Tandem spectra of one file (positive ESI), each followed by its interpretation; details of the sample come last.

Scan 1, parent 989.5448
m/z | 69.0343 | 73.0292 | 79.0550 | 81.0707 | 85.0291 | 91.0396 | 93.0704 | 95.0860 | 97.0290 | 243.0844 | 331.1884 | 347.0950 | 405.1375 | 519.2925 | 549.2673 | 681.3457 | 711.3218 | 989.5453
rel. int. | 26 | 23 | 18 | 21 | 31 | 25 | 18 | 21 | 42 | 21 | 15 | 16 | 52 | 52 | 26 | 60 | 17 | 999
ann | C4H5O+ | C3H5O2+ | C6H7+ | C6H9+ | C4H5O2+ | C3H7O3+ | C7H9+ | C7H11+ | C5H5O2+ | C9H16NaO6+ | C18H28NaO4+ | C12H20NaO10+ | C15H26NaO11+ | C27H44NaO8+ | C27H42NaO10+ | C33H54NaO13+ | - | precursor
-> Best ion formula, uncertain: C51H82NaO17+. (p = 0.62). Energy setting: 27.5.

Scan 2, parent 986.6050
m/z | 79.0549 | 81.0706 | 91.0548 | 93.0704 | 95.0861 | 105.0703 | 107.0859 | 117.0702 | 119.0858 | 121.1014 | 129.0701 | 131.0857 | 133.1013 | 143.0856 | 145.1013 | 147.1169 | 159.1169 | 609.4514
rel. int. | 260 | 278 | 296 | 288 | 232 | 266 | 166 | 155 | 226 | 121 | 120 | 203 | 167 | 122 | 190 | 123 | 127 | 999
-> Fragments with one fitting formula: 159.1169 C12H15+, 147.1169 C11H15+, 145.1013 C11H13+, 143.0856 C11H11+, 133.1013 C10H13+, 131.0857 C10H11+, 129.0701 C10H9+, 121.1014 C9H13+, 119.0858 C9H11+, 117.0702 C9H9+, 107.0859 C8H11+, 105.0703 C8H9+, 95.0861 C7H11+, 93.0704 C7H9+, 91.0548 C7H7+, 81.0706 C6H9+, 79.0549 C6H7+. Energy setting: 27.5.

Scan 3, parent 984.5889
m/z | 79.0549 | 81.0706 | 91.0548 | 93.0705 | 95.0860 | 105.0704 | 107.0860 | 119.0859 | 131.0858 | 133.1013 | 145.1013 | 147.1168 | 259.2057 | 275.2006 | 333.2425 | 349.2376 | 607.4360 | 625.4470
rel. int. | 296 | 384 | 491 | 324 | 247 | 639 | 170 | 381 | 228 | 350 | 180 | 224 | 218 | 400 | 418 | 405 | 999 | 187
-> Fragments with one fitting formula: 147.1168 C11H15+, 145.1013 C11H13+, 133.1013 C10H13+, 131.0858 C10H11+, 119.0859 C9H11+, 107.0860 C8H11+, 105.0704 C8H9+, 95.0860 C7H11+, 93.0705 C7H9+, 91.0548 C7H7+, 81.0706 C6H9+, 79.0549 C6H7+. Energy setting: 27.5.

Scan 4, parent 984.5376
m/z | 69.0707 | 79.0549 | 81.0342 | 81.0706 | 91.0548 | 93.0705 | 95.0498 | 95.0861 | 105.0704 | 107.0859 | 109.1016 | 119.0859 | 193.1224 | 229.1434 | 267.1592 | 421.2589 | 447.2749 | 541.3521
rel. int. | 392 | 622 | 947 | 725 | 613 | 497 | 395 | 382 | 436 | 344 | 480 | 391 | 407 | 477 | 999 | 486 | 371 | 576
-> Fragments with one fitting formula: 119.0859 C9H11+, 109.1016 C8H13+, 107.0859 C8H11+, 105.0704 C8H9+, 95.0861 C7H11+, 95.0498 C6H7O+, 93.0705 C7H9+, 91.0548 C7H7+, 81.0706 C6H9+, 81.0342 C5H5O+, 79.0549 C6H7+. Energy setting: 27.5.

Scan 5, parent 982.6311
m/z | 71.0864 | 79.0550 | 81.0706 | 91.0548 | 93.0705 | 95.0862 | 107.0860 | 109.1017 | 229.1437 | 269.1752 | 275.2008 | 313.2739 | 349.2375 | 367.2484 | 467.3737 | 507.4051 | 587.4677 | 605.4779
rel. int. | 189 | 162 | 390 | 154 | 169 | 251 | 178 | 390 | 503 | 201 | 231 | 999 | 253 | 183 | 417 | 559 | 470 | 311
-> Fragments with one fitting formula: 109.1017 C8H13+, 107.0860 C8H11+, 95.0862 C7H11+, 93.0705 C7H9+, 91.0548 C7H7+. Energy setting: 27.5.

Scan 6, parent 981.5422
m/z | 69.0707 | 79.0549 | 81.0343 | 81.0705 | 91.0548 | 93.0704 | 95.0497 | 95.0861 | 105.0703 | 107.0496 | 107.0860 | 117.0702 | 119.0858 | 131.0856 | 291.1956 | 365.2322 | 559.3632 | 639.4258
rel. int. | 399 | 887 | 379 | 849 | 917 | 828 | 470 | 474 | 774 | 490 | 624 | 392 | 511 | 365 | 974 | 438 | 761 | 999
ann | C5H9+ | C6H7+ | C5H5O+ | C6H9+ | C7H7+ | C7H9+ | C6H7O+ | C7H11+ | C8H9+ | C7H7O+ | C8H11+ | C9H9+ | C9H11+ | C10H11+ | C18H27O3+ | C21H33O5+ | C33H51O7+ | C39H59O7+
-> Best ion formula, uncertain: C51H81O18+. (p = 0.59). Energy setting: 27.5.

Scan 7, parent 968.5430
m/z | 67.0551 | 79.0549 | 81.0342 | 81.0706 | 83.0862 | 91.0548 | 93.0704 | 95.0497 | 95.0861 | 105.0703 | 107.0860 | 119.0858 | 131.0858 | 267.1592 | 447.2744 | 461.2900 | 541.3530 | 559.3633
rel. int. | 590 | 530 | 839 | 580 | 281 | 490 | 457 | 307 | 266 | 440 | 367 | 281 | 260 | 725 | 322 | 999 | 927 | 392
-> Fragments with one fitting formula: 131.0858 C10H11+, 119.0858 C9H11+, 107.0860 C8H11+, 105.0703 C8H9+, 95.0861 C7H11+, 95.0497 C6H7O+, 93.0704 C7H9+, 91.0548 C7H7+, 83.0862 C6H11+, 81.0706 C6H9+, 81.0342 C5H5O+, 79.0549 C6H7+. Energy setting: 27.5.

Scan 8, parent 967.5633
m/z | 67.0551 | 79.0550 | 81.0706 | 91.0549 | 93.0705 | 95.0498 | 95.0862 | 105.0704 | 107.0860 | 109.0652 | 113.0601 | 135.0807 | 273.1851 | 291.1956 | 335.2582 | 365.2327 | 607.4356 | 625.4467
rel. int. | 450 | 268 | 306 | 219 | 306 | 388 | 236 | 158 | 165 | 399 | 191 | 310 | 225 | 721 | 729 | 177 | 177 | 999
ann | C5H7+ | C6H7+ | C6H9+ | C7H7+ | C7H9+ | C6H7O+ | C7H11+ | C8H9+ | C8H11+ | C7H9O+ | C6H9O2+ | C9H11O+ | C18H25O2+ | C18H27O3+ | C21H35O3+ | C21H33O5+ | C39H59O5+ | C39H61O6+
-> Best ion formula, uncertain: C51H83O17+. (p = 0.54). Energy setting: 27.5.

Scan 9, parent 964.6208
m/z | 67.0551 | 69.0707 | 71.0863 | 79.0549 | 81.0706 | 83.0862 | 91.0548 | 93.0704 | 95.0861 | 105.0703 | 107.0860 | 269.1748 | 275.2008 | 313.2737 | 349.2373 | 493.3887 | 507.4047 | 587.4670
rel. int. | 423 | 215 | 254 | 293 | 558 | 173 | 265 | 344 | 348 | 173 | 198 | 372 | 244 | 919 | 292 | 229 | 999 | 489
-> Fragments with one fitting formula: 107.0860 C8H11+, 105.0703 C8H9+, 95.0861 C7H11+, 93.0704 C7H9+, 91.0548 C7H7+, 83.0862 C6H11+, 81.0706 C6H9+, 79.0549 C6H7+. Energy setting: 27.5.

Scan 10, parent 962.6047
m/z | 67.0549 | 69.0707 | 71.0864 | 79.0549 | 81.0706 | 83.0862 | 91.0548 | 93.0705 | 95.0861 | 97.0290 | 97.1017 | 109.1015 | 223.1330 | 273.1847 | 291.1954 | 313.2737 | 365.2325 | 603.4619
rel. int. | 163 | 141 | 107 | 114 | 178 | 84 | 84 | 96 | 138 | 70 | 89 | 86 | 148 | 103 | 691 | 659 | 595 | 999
ann | C5H7+ | C5H9+ | C5H11+ | C6H7+ | C6H9+ | C6H11+ | C7H7+ | C7H9+ | C7H11+ | C5H5O2+ | C7H13+ | C8H13+ | C13H19O3+ | C18H25O2+ | C18H27O3+ | C19H37O3+ | C21H33O5+ | C37H63O6+
-> Best ion formula, uncertain: C49H88NO17+. (p = 0.56). Energy setting: 27.5.

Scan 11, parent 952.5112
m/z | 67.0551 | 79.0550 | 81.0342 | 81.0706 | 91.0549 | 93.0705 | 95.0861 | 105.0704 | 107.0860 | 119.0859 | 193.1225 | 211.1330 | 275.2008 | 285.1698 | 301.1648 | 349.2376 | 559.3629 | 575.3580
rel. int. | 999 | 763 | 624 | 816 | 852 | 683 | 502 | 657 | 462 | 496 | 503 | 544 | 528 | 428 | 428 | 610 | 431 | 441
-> Fragments with one fitting formula: 119.0859 C9H11+, 107.0860 C8H11+, 105.0704 C8H9+, 95.0861 C7H11+, 93.0705 C7H9+, 91.0549 C7H7+, 81.0706 C6H9+. Energy setting: 27.5.

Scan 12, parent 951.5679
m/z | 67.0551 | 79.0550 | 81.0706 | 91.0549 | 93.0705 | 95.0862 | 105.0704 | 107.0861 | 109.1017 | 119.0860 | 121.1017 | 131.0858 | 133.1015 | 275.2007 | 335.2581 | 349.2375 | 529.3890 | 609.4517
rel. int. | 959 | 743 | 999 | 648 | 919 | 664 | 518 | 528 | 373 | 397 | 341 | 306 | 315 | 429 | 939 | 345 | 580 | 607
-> Fragments with one fitting formula: 133.1015 C10H13+, 131.0858 C10H11+, 121.1017 C9H13+, 119.0860 C9H11+, 109.1017 C8H13+, 107.0861 C8H11+, 105.0704 C8H9+, 95.0862 C7H11+, 93.0705 C7H9+, 91.0549 C7H7+. Energy setting: 27.5.

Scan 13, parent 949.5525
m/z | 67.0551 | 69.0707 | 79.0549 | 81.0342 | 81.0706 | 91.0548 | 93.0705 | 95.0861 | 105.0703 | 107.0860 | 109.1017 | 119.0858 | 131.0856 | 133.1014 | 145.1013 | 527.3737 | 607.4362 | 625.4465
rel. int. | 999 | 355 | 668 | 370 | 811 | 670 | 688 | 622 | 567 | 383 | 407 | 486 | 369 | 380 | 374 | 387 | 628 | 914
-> Losses from the precursor: C12H20O10 to 625.4465. Fragments with one fitting formula: 145.1013 C11H13+, 133.1014 C10H13+, 131.0856 C10H11+, 119.0858 C9H11+, 109.1017 C8H13+, 107.0860 C8H11+, 105.0703 C8H9+, 95.0861 C7H11+, 93.0705 C7H9+, 91.0548 C7H7+, 81.0706 C6H9+, 79.0549 C6H7+. Energy setting: 27.5.

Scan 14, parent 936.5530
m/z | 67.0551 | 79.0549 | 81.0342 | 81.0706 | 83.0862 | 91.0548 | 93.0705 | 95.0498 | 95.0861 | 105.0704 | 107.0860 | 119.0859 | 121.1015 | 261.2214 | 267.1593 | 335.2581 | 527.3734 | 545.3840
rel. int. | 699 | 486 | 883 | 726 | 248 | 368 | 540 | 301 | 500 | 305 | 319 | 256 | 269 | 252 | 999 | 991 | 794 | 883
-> Fragments with one fitting formula: 121.1015 C9H13+, 119.0859 C9H11+, 107.0860 C8H11+, 105.0704 C8H9+, 95.0861 C7H11+, 95.0498 C6H7O+, 93.0705 C7H9+, 91.0548 C7H7+, 83.0862 C6H11+, 81.0706 C6H9+, 81.0342 C5H5O+, 79.0549 C6H7+. Energy setting: 27.5.

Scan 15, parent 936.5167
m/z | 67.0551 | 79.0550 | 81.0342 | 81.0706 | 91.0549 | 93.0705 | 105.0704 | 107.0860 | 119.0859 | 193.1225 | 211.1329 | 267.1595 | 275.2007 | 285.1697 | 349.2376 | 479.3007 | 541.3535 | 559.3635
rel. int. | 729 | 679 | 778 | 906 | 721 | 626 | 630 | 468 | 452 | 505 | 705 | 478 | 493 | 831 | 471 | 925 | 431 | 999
ann | C5H7+ | C6H7+ | C5H5O+ | C6H9+ | C7H7+ | C7H9+ | C8H9+ | C8H11+ | C9H11+ | C12H17O2+ | C12H19O3+ | C15H23O4+ | C18H27O2+ | C15H25O5+ | C21H33O4+ | C27H43O7+ | - | C33H51O7+
-> Best ion formula, uncertain: C45H78NO19+. (p = 0.63). Energy setting: 27.5.

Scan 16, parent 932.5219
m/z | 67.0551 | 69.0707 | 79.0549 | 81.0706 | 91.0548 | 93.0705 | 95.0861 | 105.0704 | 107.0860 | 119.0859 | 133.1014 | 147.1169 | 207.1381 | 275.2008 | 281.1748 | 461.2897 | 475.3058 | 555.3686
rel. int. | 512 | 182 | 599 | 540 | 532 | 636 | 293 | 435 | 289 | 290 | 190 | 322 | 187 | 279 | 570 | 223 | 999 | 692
ann | C5H7+ | C5H9+ | C6H7+ | C6H9+ | C7H7+ | C7H9+ | C7H11+ | C8H9+ | C8H11+ | C9H11+ | C10H13+ | C11H15+ | C13H19O2+ | C18H27O2+ | C16H25O4+ | C27H41O6+ | C28H43O6+ | C34H51O6+
-> Ion C46H78NO18+, likely [M+NH4]+ of C46H74O18; structure open. (p = 0.76). Energy setting: 27.5.

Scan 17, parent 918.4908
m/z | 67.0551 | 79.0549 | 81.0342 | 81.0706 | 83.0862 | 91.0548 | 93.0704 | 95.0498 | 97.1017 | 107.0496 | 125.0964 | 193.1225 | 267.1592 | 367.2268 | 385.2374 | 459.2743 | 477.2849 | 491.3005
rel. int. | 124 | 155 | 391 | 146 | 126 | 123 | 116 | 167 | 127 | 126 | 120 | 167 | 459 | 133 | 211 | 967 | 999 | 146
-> Fragments with one fitting formula: 125.0964 C8H13O+, 107.0496 C7H7O+, 97.1017 C7H13+, 95.0498 C6H7O+, 93.0704 C7H9+, 91.0548 C7H7+, 83.0862 C6H11+, 81.0706 C6H9+, 81.0342 C5H5O+, 79.0549 C6H7+. Energy setting: 27.5.

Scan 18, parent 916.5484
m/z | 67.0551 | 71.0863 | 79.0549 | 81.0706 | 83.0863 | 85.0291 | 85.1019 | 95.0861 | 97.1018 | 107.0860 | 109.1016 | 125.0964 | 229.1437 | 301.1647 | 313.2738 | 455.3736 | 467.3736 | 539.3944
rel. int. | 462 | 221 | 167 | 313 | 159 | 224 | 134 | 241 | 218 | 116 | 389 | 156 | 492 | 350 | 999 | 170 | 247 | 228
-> Fragments with one fitting formula: 125.0964 C8H13O+, 109.1016 C8H13+, 107.0860 C8H11+, 97.1018 C7H13+, 95.0861 C7H11+, 85.1019 C6H13+, 85.0291 C4H5O2+, 83.0863 C6H11+, 81.0706 C6H9+, 79.0549 C6H7+. Energy setting: 27.5.

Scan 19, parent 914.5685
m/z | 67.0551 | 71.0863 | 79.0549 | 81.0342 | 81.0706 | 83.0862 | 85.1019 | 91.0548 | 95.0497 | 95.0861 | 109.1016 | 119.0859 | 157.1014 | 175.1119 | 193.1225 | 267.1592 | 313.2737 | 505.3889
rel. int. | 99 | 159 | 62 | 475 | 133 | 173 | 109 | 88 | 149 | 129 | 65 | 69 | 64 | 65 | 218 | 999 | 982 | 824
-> Fragments with one fitting formula: 157.1014 C12H13+, 119.0859 C9H11+, 109.1016 C8H13+, 95.0861 C7H11+, 95.0497 C6H7O+, 91.0548 C7H7+, 85.1019 C6H13+, 83.0862 C6H11+, 81.0706 C6H9+, 81.0342 C5H5O+, 79.0549 C6H7+. Energy setting: 27.5.

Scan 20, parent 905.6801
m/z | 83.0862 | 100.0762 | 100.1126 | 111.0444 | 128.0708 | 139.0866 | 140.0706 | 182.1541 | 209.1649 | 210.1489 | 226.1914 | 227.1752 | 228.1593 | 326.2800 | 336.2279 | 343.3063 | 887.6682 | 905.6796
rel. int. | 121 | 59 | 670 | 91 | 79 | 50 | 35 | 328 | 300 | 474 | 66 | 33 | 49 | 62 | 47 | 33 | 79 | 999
ann | C6H11+ | C5H10NO+ | C6H14N+ | C6H7O2+ | C6H10NO2+ | C7H11N2O+ | C7H10NO2+ | C11H20NO+ | C12H21N2O+ | C12H20NO2+ | C12H24N3O+ | C12H23N2O2+ | C12H22NO3+ | C18H36N3O2+ | C18H30N3O3+ | - | C48H87N8O7+ | precursor
-> Ion C48H89N8O8+, likely [M+H]+ of C48H88N8O8; structure open. (p = 0.78). Energy setting: 27.5.
Candidates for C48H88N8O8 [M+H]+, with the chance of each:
  O=C1CCCCC(=O)NCCCCCCNC(=O)CCCCC(=O)NCCCCCCNC(=O)CCCCC(=O)NCCCCCCNC(=O)CCCCC(=O)NCCCCCCN1 43%
  something else 57%

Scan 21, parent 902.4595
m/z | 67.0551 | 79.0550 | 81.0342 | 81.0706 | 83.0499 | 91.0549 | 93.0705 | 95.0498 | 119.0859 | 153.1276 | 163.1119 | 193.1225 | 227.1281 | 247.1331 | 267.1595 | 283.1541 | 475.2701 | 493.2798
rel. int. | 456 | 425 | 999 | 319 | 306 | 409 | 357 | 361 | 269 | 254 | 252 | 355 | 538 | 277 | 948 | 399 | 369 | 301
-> Fragments with one fitting formula: 163.1119 C11H15O+, 153.1276 C10H17O+, 119.0859 C9H11+, 95.0498 C6H7O+, 93.0705 C7H9+, 91.0549 C7H7+, 81.0706 C6H9+. Energy setting: 27.5.

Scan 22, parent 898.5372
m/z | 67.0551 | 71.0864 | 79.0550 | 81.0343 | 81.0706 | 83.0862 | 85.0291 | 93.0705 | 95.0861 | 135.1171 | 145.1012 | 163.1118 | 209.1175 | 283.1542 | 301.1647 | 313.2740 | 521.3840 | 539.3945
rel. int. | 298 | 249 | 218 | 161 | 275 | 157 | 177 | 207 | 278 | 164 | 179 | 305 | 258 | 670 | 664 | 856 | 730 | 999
ann | C5H7+ | C5H11+ | C6H7+ | C5H5O+ | C6H9+ | C6H11+ | C4H5O2+ | C7H9+ | C7H11+ | C10H15+ | C11H13+ | C11H15O+ | C12H17O3+ | C15H23O5+ | C15H25O6+ | C19H37O3+ | C31H53O6+ | C31H55O7+
-> Best ion formula, uncertain: C43H80NO18+. Energy setting: 27.5.

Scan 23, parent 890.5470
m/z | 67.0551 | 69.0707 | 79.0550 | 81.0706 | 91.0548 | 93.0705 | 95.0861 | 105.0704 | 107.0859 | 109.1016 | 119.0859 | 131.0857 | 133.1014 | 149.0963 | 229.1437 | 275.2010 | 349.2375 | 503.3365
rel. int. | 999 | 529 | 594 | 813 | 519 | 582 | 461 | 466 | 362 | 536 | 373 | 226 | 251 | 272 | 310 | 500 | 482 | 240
ann | C5H7+ | C5H9+ | C6H7+ | C6H9+ | C7H7+ | C7H9+ | C7H11+ | C8H9+ | C8H11+ | C8H13+ | C9H11+ | C10H11+ | C10H13+ | C10H13O+ | C12H21O4+ | C18H27O2+ | C21H33O4+ | C30H47O6+
-> Best ion formula, uncertain: C45H80NO16+. (p = 0.56). Energy setting: 27.5.

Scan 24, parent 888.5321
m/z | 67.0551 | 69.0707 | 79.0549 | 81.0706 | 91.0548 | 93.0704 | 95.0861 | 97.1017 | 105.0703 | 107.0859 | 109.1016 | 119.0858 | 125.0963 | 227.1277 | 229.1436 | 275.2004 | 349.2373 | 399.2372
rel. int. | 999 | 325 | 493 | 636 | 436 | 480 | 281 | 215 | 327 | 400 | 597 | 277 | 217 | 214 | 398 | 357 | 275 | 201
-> Fragments with one fitting formula: 125.0963 C8H13O+, 119.0858 C9H11+, 109.1016 C8H13+, 107.0859 C8H11+, 105.0703 C8H9+, 97.1017 C7H13+, 95.0861 C7H11+, 93.0704 C7H9+, 91.0548 C7H7+, 81.0706 C6H9+, 79.0549 C6H7+. Energy setting: 27.5.

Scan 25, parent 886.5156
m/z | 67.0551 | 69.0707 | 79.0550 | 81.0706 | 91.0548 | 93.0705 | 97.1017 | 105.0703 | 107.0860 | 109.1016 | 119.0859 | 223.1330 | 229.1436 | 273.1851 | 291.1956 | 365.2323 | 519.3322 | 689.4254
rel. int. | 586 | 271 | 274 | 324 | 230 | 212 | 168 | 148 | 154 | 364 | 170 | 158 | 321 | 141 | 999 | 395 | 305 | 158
ann | C5H7+ | C5H9+ | C6H7+ | C6H9+ | C7H7+ | C7H9+ | C7H13+ | C8H9+ | C8H11+ | C8H13+ | C9H11+ | C13H19O3+ | C12H21O4+ | C18H25O2+ | C18H27O3+ | C21H33O5+ | C30H47O7+ | C39H61O10+
-> Ion C45H76NO16+, likely [M+NH4]+ of C45H72O16; structure open. (p = 0.81). Energy setting: 27.5.

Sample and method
Organism listed for the study: Robinia pseudoacacia
MS platform: Q Exactive
Data set: Reference metabolome of Robinia pseudoacacia, several tissues, redundant spectra removed
